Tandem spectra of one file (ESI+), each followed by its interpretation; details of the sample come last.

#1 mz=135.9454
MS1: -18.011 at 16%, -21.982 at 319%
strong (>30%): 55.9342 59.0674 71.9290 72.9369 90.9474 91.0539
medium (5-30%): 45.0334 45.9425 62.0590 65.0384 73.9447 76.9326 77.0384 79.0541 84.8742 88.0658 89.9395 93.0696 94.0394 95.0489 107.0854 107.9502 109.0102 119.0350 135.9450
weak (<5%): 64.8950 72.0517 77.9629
Probably not a sample metabolite as such: iron adduct ion, FeCH4O4+. Observed at 42 s. Collision energy 35.

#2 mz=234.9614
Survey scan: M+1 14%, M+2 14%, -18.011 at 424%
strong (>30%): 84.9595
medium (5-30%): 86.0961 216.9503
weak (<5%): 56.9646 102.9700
Likely inorganic or metal-containing ion. Observed at 50 s. Collision energy 35.

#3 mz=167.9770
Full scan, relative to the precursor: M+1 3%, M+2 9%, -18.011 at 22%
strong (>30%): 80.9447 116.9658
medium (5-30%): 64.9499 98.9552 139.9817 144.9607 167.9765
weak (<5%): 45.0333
Likely inorganic or metal-containing ion. Observed at 40 s. Collision energy 35.

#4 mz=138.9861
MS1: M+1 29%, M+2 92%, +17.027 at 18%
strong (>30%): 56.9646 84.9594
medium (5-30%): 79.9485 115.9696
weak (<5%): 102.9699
Likely inorganic or metal-containing ion. Observed at 48 s. Collision energy 35.

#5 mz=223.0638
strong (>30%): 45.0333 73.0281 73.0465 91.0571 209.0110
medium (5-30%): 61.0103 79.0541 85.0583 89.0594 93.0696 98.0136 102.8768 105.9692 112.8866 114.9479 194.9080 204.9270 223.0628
Likely metal adduct ion. A better scan would help confirm this. Observed at 44 s. Collision energy 35.

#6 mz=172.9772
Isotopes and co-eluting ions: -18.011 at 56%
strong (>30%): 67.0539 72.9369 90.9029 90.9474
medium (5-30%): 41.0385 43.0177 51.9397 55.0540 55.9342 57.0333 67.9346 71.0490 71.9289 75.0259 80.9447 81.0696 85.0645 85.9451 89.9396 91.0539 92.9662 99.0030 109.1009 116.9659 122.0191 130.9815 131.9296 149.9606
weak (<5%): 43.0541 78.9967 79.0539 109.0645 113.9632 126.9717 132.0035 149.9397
Probably not a sample metabolite as such: iron adduct ion, FeC4H7NO3+. Observed at 38 s. Collision energy 35.

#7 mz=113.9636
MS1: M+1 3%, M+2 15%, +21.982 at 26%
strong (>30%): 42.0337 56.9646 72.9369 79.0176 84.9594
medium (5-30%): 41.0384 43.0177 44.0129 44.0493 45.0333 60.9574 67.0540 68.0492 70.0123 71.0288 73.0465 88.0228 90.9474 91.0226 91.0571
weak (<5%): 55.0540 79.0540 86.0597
No confident formula. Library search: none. Observed at 48 s. Collision energy 35.

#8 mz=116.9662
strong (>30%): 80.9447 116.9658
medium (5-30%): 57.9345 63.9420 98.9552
Likely inorganic or metal-containing ion. Observed at 46 s. Collision energy 35.

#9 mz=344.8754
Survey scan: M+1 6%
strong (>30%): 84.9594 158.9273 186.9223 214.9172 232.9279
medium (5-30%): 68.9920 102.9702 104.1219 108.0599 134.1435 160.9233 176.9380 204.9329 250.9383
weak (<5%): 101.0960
Likely inorganic or metal-containing ion. Observed at 50 s. Collision energy 35.

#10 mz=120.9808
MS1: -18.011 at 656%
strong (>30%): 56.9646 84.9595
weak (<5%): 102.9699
Likely inorganic or metal-containing ion. Observed at 50 s. Collision energy 35.

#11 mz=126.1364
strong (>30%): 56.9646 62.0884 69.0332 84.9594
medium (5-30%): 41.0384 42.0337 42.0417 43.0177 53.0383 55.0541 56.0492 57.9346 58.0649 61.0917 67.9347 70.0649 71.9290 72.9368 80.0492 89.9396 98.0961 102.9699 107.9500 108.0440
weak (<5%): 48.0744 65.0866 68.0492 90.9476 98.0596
No confident formula. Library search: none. The spectrum may be mixed. Observed at 35 s. Collision energy 35.

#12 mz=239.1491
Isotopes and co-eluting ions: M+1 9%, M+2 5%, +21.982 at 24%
strong (>30%): 45.0333 [C2H5O+] 89.0594 [C4H9O2+]
medium (5-30%): 133.0855 [C6H13O3+]
weak (<5%): 43.0177 [C2H3O+]
[M+H]+ of C10H22O6; probably pentaethylene glycol, OCCOCCOCCOCCOCCO or a near isomer. Class: Organooxygen compounds. Observed at 40 s. Collision energy 35.
Chance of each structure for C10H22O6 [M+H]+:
- pentaethylene glycol, OCCOCCOCCOCCOCCO 0.32
- other 0.68

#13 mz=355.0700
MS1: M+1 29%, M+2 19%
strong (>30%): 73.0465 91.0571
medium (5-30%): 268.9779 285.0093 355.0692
Likely siloxane background ion. Observed at 41 s. Collision energy 35.

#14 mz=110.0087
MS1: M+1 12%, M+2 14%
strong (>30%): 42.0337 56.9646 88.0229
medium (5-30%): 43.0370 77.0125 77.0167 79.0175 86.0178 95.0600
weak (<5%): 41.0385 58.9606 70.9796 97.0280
No confident formula. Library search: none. Observed at 49 s. Collision energy 35.

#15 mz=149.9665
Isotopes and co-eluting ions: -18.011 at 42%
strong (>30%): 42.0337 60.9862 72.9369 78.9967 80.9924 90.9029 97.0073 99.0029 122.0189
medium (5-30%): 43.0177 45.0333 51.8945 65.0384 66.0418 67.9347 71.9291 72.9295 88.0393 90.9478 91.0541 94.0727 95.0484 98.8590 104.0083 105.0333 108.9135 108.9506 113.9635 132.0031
No confident formula. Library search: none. Observed at 34 s. Collision energy 35.

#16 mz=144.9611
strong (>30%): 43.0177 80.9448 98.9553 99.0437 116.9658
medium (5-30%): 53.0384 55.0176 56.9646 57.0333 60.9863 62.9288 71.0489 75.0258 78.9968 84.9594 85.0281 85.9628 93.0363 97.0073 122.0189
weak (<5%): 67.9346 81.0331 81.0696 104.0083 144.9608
Precursor loses CO to 116.9658, CH2O2 to 98.9553, CH2O2 + H2O to 80.9448. No confident formula. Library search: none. The spectrum may be mixed. Observed at 47 s. Collision energy 35.

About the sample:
Organism or sample type: Homo sapiens
Instrument: Thermo Orbitrap Fusion Lumos Tribrid
Clinical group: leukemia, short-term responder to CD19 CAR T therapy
Method: reversed-phase positive
Material: bone marrow serum
Time: day 28 after CAR T infusion
Treatment: CD19 CAR T cell therapy
Sample: sample source: Bone marrow serum
Dataset: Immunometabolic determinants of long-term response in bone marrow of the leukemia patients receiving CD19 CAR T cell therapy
